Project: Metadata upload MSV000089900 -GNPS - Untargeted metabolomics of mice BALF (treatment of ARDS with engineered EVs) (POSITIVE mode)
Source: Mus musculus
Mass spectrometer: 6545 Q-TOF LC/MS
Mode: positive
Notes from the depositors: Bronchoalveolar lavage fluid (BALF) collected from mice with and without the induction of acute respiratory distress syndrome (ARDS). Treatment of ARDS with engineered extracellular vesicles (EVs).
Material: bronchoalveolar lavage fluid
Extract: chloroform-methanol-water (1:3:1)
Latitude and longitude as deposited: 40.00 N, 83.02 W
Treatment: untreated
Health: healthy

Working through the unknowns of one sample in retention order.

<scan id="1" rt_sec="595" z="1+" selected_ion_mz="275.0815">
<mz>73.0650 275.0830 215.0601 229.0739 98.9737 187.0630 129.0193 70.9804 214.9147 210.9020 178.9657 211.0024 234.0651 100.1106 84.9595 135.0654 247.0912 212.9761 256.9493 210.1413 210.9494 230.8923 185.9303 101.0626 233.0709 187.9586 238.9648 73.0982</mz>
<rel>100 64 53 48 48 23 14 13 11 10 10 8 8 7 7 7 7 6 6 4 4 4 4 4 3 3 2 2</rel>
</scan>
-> Probably not a sample metabolite as such: calcium adduct ion, CaC10H19O6+.

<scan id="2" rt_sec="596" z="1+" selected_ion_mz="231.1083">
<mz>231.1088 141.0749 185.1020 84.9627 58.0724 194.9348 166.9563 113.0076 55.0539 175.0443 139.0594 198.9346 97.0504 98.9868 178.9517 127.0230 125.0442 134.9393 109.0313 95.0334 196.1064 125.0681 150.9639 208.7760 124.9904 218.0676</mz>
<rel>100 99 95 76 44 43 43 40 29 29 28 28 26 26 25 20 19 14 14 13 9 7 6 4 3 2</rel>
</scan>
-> Neutral losses: CH2O2 to 185.1020, C4H8 to 175.0443. No confident formula. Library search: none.

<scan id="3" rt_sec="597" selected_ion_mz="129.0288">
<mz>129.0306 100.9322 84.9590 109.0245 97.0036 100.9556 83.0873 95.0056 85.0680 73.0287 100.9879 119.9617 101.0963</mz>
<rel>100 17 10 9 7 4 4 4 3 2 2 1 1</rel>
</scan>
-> Likely inorganic or metal-containing ion. A better scan would help confirm this.

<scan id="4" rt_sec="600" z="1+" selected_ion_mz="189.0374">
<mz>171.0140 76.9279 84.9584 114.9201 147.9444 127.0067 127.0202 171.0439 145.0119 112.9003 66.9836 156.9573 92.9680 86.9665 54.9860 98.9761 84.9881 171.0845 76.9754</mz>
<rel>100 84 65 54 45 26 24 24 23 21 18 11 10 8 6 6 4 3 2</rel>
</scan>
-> Likely inorganic or metal-containing ion.

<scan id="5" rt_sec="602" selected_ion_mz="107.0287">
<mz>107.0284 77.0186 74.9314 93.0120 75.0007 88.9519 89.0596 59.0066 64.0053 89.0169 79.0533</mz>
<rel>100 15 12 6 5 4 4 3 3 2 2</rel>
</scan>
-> Neutral losses: H2O to 89.0169, CH2O to 77.0186. No confident formula. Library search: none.

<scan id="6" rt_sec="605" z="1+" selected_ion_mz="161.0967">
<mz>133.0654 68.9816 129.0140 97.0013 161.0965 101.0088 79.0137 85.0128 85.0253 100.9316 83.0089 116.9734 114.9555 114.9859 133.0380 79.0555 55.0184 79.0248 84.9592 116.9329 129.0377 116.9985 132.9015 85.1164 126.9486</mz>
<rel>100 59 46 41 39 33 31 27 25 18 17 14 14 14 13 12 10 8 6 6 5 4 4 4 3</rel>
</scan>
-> Ion formula probably C11H13O+. Some main peaks are unassigned, so the spectrum may be mixed.

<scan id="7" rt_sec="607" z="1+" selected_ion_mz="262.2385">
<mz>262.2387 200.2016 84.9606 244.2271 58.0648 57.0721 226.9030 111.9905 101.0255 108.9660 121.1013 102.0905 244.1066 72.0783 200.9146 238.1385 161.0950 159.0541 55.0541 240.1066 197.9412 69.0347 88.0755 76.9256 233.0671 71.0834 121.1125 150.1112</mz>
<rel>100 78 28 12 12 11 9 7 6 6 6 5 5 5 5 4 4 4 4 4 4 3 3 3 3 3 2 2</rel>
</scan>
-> Likely formula C14H31NO3 ([M+H]+, ion C14H32NO3+).
Peaks: m/z 55.0541 C4H7+; m/z 58.0648 C3H8N+; m/z 121.1013 C9H13+; m/z 200.2016 C12H26NO+ loss of C2H6O2; m/z 244.2271 C14H30NO2+ loss of H2O; m/z 262.2387 precursor

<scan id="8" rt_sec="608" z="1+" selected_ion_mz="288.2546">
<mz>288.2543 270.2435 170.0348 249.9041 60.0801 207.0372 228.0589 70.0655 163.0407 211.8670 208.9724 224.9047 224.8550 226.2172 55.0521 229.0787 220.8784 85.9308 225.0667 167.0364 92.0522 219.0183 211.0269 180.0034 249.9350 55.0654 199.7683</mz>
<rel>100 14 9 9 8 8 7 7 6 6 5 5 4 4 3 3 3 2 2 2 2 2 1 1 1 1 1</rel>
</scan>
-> The ion is C16H34NO3+.

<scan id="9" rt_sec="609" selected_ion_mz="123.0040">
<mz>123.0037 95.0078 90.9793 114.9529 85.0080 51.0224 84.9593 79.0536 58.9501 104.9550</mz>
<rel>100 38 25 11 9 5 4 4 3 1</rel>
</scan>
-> Likely inorganic or metal-containing ion. A better scan would help confirm this.

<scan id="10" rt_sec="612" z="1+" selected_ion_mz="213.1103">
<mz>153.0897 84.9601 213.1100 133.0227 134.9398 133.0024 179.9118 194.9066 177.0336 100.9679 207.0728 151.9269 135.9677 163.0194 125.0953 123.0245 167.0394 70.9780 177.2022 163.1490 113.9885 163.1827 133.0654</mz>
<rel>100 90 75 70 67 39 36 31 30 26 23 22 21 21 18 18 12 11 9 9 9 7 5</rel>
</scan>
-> Neutral losses: C2H4O2 to 153.0897. No confident formula. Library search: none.

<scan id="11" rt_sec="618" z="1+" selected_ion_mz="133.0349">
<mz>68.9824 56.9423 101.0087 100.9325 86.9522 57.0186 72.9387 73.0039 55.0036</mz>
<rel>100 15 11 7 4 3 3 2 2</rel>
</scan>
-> Probably not a sample metabolite as such: magnesium adduct ion, MgC3H9O4+.

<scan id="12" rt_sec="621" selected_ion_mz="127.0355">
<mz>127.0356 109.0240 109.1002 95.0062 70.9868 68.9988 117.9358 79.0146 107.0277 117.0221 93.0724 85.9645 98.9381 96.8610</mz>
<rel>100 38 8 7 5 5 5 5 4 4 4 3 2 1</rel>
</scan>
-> Probably not a sample metabolite as such: magnesium adduct ion, MgC3H7N2O2+. A better scan would help confirm this.

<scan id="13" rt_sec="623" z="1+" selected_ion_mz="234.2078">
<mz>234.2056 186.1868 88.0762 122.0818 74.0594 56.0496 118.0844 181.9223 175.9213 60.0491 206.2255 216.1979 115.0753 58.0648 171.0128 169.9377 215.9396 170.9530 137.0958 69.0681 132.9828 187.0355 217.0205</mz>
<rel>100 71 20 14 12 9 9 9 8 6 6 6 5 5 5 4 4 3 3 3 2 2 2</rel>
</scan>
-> The ion is C12H28NO3+. A better scan would help confirm this.

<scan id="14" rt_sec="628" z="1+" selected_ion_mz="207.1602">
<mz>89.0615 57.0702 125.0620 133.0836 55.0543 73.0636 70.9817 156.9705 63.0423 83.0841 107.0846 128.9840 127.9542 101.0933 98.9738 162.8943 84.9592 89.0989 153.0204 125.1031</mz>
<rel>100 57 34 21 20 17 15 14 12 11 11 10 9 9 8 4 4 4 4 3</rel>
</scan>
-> The ion is C10H23O4+. Some main peaks are unassigned, so the spectrum may be mixed.

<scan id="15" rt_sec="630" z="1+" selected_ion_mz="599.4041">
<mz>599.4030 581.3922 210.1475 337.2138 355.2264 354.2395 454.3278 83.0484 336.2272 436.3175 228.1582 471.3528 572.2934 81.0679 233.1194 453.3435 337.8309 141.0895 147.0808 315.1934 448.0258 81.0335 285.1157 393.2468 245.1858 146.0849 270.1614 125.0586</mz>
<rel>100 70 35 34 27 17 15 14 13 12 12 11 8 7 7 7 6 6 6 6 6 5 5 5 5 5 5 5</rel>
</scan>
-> Likely formula C30H54N4O8 ([M+H]+, ion C30H55N4O8+). A better scan would help confirm this.
Peaks: m/z 81.0335 C5H5O+; m/z 83.0484 C5H7O+; m/z 147.0808 C10H11O+; m/z 210.1475 C10H18N4O+•; m/z 245.1858 C12H25N2O3+; m/z 270.1614 C16H20N3O+; m/z 315.1934 C15H27N2O5+; m/z 337.2138 C18H29N2O4+; m/z 354.2395 C18H32N3O4+; m/z 436.3175 C24H42N3O4+; m/z 454.3278 C24H44N3O5+; m/z 581.3922 C30H53N4O7+ loss of H2O; m/z 599.4030 precursor
Structure candidates for C30H54N4O8 [M+H]+, most likely first: O=C(O)CCCCC(=O)NCCCCCCNC(=O)CCCCC(=O)NCCCCCCNC(=O)CCCCC(=O)O (in silico) 0.11; O=C(O)CCCCCNC(=O)CCCCCNC(=O)CCCCCNC(=O)CCCCCNC(=O)CCCCC(=O)O 0.05; O=C(O)CCCCCNC(=O)CCCCCNC(=O)CCCCC(=O)NCCCCCC(=O)NCCCCCC(=O)O 0.03; something else 0.81

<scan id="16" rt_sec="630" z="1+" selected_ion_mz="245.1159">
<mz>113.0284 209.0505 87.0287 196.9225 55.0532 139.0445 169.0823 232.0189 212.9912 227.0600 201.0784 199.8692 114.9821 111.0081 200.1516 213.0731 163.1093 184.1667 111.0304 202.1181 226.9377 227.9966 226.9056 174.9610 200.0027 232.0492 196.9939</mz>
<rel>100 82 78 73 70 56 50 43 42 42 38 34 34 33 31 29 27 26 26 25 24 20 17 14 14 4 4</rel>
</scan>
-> Ion formula probably C10H22KO4+. Another ion of the same compound would help confirm this. Some main peaks are unassigned, so the spectrum may be mixed.

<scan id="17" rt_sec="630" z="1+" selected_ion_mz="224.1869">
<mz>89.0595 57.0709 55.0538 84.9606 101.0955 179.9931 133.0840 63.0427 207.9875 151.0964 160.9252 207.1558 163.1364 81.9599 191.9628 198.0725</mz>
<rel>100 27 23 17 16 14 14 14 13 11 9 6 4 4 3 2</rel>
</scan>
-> Likely Triethylene glycol monobutyl ether, CCCCOCCOCCOCCO (C10H22O4, [M+NH4]+).
Peaks: m/z 55.0538 C4H7+; m/z 57.0709 C4H9+; m/z 89.0595 C4H9O2+; m/z 101.0955 C6H13O+; m/z 151.0964 C6H15O4+ loss of C4H11N
Structure candidates for C10H22O4 [M+NH4]+, most likely first: Triethylene glycol monobutyl ether, CCCCOCCOCCOCCO 0.75; something else 0.25

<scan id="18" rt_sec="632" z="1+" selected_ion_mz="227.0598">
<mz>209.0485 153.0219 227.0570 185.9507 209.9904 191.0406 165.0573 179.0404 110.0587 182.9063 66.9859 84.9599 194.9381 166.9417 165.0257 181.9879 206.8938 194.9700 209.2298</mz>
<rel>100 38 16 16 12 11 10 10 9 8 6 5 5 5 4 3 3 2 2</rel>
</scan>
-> Probably not a sample metabolite as such: calcium adduct ion, CaC9H15O4+.

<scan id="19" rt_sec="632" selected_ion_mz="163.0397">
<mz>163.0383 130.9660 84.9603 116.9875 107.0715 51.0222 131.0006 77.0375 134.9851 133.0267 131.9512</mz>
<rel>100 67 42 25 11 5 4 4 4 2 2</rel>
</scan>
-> Likely inorganic or metal-containing ion.
